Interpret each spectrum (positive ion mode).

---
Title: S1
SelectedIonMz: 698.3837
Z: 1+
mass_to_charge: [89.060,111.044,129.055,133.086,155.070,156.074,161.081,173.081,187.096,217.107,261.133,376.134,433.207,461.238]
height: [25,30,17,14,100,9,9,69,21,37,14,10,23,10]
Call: Low-mass fragments fit 89.060 C4H9O2+. Commonly read as 89.060 (polyethylene glycol unit), though other structures fit. Observed at 286 s.

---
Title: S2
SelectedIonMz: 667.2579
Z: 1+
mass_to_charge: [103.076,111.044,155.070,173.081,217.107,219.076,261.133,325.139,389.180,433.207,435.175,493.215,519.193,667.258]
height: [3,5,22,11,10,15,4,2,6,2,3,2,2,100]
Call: No confident match or formula. Observed at 287 s.

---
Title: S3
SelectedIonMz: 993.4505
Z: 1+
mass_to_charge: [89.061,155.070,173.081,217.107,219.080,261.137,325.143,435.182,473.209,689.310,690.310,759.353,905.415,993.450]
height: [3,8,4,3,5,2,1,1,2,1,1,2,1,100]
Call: Ion C44H74NaO23+, likely [M+Na]+ of C44H74O23; structure open. Another ion of the same compound would help confirm this. Observed at 287 s.
Peak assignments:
m/z 993.450 precursor
m/z 759.353 C29H59O22+
m/z 689.310 C25H53O21+
m/z 217.107 C10H17O5+
m/z 173.081 C8H13O4+
m/z 89.061 C4H9O2+

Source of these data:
Organism or sample type: Homo sapiens
Acquired on: Q Exactive
Study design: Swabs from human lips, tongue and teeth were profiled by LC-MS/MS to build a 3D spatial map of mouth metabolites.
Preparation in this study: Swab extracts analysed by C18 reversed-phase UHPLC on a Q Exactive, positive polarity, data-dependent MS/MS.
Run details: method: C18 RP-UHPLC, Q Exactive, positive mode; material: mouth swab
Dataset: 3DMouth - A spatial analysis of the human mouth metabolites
Keywords: Human, Swab, Mouth, Teeth
Repository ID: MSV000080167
